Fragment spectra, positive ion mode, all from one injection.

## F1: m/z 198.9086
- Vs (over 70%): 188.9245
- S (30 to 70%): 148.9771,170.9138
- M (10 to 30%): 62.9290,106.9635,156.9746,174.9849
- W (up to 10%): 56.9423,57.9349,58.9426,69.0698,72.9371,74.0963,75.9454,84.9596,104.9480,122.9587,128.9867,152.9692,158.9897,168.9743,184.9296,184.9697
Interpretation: Reads as inorganic or metal-containing ion. RT 13.5 min. CE 60.

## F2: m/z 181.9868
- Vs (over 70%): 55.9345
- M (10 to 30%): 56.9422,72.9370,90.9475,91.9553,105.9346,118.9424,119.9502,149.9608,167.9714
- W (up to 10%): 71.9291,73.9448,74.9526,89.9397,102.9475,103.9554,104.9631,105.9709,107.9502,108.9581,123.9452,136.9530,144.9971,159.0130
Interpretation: Reads as inorganic or metal-containing ion. RT 13.5 min. CE 60.

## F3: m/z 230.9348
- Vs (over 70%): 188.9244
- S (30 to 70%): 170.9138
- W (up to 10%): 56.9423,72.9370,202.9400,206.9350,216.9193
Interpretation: Reads as inorganic or metal-containing ion. RT 13.5 min. CE 60.

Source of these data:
Acquired on: Thermo Q Exactive Orbitrap
Study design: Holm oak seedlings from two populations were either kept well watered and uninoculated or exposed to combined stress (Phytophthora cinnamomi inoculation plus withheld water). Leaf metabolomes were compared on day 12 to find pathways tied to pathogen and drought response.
Method: positive mode
Run type: pooled QC
Sample: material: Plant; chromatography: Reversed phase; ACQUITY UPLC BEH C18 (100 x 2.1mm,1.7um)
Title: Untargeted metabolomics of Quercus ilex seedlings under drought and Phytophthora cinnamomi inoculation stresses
